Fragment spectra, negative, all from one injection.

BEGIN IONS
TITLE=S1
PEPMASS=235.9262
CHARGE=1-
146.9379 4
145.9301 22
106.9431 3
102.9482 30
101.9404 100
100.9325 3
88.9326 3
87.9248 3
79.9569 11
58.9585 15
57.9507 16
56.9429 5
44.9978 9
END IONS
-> Reads as inorganic or metal-containing ion. Retention time: 528 s. CE 35.

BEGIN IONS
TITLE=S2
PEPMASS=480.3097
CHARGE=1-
480.3079 6 C23H47NO7P- (precursor)
256.2351 4
255.2317 100 C16H31O2-
224.0683 10 C7H15NO5P-
168.0422 3
152.9951 2
112.9849 2
78.9585 7 O3P-
END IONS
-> C23H47NO7P-; most likely C23H48NO7P as [M-H]-. No structure assigned. Class: Glycerophospholipids. Retention time: 528 s. CE 35.
Ranked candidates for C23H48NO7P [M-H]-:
  0.30 CCCCCCCCCCCCCCCC(=O)OCC(O)COP(=O)(O)OCCN(C)C
  0.70 something else

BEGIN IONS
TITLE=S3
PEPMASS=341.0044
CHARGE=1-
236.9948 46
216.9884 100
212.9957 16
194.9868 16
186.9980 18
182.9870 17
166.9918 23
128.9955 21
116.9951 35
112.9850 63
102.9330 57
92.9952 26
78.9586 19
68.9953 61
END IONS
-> Unknown. Retention time: 529 s. CE 35.

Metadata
Source: Homo sapiens
Instrument: Thermo Orbitrap Fusion Lumos Tribrid
Method: reversed-phase negative
Time: day 28 after CAR T infusion
Material: bone marrow serum
Treatment: CD19 CAR T cell therapy
Clinical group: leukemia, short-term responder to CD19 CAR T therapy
This injection: outcome: Short term responders
Dataset: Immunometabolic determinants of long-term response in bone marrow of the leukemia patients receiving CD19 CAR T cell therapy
